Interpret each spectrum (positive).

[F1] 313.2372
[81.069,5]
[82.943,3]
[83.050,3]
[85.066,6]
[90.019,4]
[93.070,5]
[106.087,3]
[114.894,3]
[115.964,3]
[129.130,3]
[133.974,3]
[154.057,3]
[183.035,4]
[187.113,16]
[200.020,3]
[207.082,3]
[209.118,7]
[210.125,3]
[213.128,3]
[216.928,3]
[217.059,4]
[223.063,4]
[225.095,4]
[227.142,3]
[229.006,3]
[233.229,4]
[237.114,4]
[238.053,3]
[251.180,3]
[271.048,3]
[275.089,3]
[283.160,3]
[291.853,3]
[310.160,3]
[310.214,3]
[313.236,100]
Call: Fragments with one fitting formula: 106.087 C4H12NO2+, 93.070 C7H9+, 85.066 C5H9O+, 83.050 C5H7O+. RT = 39.5 min

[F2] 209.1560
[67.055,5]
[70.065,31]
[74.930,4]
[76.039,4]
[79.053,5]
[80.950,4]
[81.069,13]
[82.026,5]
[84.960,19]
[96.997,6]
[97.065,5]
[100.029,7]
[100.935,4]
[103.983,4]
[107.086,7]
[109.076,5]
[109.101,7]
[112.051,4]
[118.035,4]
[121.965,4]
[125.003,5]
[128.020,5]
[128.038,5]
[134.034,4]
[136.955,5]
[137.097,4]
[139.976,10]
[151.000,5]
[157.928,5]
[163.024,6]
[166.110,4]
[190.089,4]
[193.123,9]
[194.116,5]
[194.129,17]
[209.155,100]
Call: Fragments with one fitting formula: 137.097 C9H13O+, 107.086 C8H11+. RT = 39.5 min

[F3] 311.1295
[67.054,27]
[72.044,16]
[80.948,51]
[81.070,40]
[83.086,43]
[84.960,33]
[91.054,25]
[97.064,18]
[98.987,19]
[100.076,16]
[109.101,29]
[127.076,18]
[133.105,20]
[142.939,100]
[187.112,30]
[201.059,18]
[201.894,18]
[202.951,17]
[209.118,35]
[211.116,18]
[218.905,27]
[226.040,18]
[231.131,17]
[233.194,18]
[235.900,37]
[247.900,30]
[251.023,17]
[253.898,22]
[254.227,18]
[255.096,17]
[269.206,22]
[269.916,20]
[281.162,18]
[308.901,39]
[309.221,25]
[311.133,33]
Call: Fragments with one fitting formula: 127.076 C7H11O2+, 109.101 C8H13+, 91.054 C7H7+, 83.086 C6H11+, 81.070 C6H9+, 72.044 C3H6NO+, 67.054 C5H7+. Often a marker: 91.054 (benzyl or tropylium); isomers are possible. RT = 39.5 min

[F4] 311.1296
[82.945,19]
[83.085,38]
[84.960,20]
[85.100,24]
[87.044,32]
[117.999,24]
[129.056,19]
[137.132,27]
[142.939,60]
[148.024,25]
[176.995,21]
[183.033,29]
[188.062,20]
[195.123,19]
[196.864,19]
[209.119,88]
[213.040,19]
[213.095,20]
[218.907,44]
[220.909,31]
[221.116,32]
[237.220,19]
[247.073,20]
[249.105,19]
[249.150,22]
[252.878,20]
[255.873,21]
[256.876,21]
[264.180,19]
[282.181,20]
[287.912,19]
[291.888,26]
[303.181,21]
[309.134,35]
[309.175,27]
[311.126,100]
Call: Fragments with one fitting formula: 137.132 C10H17+, 87.044 C4H7O2+, 85.100 C6H13+, 83.085 C6H11+. RT = 39.5 min

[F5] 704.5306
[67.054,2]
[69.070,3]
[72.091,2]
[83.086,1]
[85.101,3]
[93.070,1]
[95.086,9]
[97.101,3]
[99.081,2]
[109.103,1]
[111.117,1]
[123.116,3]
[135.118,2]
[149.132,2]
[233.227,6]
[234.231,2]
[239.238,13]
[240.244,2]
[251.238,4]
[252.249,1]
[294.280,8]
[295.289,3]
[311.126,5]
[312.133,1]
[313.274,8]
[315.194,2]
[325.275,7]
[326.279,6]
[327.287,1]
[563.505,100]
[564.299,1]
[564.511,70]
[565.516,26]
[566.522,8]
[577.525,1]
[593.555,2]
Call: Tentative composition C38H74NO10+. The call may need more than this one scan. Confidence 0.57. RT = 39.6 min.
Assigned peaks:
  95.086 C7H11+
  233.227 C17H29+
  239.238 C16H31O+
  251.238 C17H31O+
  294.280 C19H36NO+
  311.126 C19H19O4+
  313.274 C19H37O3+
  325.275 C20H37O3+
  563.505 C36H67O4+

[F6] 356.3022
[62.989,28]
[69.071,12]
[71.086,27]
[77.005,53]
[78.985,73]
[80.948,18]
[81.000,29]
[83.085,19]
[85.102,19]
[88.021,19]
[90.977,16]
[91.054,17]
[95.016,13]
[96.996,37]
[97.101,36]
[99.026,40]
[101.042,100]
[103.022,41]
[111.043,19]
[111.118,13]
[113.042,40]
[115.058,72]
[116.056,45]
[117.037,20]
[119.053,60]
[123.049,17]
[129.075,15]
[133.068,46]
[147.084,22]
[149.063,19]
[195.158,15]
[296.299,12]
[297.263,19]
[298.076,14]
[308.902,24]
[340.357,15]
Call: Fragments with one fitting formula: 111.118 C8H15+, 97.101 C7H13+, 91.054 C7H7+, 85.102 C6H13+, 83.085 C6H11+, 71.086 C5H11+, 69.071 C5H9+. Often a marker: 91.054 (benzyl or tropylium); isomers are possible. RT = 39.6 min

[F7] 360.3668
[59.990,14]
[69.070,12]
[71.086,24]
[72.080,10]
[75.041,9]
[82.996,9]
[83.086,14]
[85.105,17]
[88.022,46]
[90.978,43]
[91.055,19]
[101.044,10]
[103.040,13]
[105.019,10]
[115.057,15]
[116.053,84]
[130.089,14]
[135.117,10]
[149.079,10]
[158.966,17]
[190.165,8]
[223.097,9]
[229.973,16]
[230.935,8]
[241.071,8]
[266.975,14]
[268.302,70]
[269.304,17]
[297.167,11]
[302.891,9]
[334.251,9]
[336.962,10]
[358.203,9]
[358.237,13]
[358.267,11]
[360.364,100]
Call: Fragments with one fitting formula: 135.117 C10H15+, 105.019 C3H5O4+, 91.055 C7H7+, 83.086 C6H11+, 72.080 C4H10N+, 71.086 C5H11+, 69.070 C5H9+. Often a marker: 91.055 (benzyl or tropylium); isomers are possible. RT = 39.6 min

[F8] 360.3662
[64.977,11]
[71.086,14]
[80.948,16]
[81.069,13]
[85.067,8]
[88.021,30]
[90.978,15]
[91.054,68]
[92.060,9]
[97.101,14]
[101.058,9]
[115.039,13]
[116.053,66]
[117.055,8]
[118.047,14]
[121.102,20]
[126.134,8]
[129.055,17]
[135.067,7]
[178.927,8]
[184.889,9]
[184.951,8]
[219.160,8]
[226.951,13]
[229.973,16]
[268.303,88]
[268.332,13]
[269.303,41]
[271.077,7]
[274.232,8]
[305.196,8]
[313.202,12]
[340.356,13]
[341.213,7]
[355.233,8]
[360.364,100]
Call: Precursor loses C3H9NO2 to 269.303. Fragments with one fitting formula: 129.055 C6H9O3+, 121.102 C9H13+, 115.039 C5H7O3+, 97.101 C7H13+, 91.054 C7H7+, 71.086 C5H11+. Often a marker: 91.054 (benzyl or tropylium); isomers are possible. RT = 39.7 min

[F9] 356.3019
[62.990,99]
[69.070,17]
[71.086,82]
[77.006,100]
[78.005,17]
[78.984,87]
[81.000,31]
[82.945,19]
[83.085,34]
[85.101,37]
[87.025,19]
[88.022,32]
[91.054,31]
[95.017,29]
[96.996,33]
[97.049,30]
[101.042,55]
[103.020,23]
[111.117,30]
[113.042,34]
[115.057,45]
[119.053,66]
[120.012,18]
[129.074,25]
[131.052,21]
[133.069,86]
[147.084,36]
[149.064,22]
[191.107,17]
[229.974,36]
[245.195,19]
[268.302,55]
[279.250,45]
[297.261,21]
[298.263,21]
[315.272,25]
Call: Fragments with one fitting formula: 111.117 C8H15+, 91.054 C7H7+, 85.101 C6H13+, 83.085 C6H11+, 71.086 C5H11+, 69.070 C5H9+. Often a marker: 91.054 (benzyl or tropylium); isomers are possible. RT = 39.7 min

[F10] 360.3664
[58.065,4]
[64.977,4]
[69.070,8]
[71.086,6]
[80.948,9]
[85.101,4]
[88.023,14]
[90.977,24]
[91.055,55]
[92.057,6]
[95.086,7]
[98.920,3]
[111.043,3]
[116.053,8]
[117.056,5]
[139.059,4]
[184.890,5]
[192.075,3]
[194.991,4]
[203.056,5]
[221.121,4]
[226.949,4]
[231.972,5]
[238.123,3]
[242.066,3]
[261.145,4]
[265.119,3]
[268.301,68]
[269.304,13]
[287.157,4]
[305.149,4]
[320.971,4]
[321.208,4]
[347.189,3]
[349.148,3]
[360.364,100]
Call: Fragments with one fitting formula: 95.086 C7H11+, 91.055 C7H7+, 85.101 C6H13+, 71.086 C5H11+, 69.070 C5H9+, 58.065 C3H8N+. Often a marker: 91.055 (benzyl or tropylium); isomers are possible. RT = 39.7 min

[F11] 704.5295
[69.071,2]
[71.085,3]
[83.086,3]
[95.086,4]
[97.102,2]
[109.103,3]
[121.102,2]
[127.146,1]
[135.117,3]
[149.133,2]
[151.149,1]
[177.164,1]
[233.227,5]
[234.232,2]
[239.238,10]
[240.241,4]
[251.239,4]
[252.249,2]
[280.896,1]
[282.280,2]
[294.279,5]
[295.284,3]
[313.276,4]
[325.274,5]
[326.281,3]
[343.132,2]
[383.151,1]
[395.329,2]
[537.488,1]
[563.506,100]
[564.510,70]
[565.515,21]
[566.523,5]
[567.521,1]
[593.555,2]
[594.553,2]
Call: Tentative composition C38H74NO10+. The call may need more than this one scan. Confidence 0.58. RT = 39.9 min.
Assigned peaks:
  233.227 C17H29+
  239.238 C16H31O+
  251.239 C17H31O+
  294.279 C19H36NO+
  313.276 C19H37O3+
  325.274 C20H37O3+
  563.506 C36H67O4+

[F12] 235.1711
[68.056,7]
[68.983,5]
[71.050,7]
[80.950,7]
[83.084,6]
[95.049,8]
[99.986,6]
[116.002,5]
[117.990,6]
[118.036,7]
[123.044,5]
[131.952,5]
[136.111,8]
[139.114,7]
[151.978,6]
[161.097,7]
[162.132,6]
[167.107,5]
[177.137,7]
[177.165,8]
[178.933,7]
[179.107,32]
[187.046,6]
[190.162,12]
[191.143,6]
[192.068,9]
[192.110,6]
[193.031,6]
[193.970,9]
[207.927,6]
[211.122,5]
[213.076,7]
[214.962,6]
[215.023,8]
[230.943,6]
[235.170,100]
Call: Fragments with one fitting formula: 71.050 C4H7O+. RT = 39.9 min

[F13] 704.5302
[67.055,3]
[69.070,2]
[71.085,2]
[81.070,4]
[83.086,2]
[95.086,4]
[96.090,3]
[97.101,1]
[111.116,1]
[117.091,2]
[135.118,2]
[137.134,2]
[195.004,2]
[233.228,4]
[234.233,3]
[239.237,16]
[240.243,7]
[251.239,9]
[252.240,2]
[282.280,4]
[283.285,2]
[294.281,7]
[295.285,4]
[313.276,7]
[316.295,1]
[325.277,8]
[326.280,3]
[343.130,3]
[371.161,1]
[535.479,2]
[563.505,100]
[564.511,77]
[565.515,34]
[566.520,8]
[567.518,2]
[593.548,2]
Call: Tentative composition C38H74NO10+. The call may need more than this one scan. Confidence 0.58. RT = 40.0 min.
Assigned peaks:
  233.228 C17H29+
  239.237 C16H31O+
  251.239 C17H31O+
  294.281 C19H36NO+
  313.276 C19H37O3+
  563.505 C36H67O4+

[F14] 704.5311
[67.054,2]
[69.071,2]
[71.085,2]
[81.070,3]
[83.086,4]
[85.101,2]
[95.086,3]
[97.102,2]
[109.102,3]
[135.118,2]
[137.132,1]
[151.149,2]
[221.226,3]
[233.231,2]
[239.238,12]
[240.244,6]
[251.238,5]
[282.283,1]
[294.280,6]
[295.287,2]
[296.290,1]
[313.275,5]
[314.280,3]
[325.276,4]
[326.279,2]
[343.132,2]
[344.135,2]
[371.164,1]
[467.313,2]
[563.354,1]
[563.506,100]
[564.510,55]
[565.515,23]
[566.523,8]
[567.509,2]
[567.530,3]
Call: Tentative composition C38H74NO10+. The call may need more than this one scan. Confidence 0.54. RT = 40.1 min.
Assigned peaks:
  239.238 C16H31O+
  251.238 C17H31O+
  294.280 C19H36NO+
  313.275 C19H37O3+
  325.276 C20H37O3+
  563.506 C36H67O4+

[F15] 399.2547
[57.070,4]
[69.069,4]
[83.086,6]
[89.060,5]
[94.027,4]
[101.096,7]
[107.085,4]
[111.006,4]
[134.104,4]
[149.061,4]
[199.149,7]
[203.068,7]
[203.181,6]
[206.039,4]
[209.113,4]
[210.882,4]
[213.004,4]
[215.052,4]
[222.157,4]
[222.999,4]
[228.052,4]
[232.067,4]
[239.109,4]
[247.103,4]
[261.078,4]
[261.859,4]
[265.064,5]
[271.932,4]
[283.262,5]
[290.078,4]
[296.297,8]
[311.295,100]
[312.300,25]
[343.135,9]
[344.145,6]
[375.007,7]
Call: Fragments with one fitting formula: 89.060 C4H9O2+, 83.086 C6H11+. RT = 40.3 min

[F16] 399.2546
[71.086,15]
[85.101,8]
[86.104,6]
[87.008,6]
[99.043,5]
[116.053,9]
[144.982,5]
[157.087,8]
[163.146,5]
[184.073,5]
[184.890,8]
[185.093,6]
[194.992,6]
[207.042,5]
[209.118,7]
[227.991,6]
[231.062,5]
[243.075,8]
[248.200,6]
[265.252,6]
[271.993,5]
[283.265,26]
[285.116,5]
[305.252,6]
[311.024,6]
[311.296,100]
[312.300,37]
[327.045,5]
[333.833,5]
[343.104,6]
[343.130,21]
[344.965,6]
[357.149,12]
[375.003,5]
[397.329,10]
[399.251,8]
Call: Fragments with one fitting formula: 157.087 C8H13O3+, 87.008 C3H3O3+, 85.101 C6H13+, 71.086 C5H11+. RT = 40.3 min

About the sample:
Mass spectrometer: maXis
Run type: blank
Study: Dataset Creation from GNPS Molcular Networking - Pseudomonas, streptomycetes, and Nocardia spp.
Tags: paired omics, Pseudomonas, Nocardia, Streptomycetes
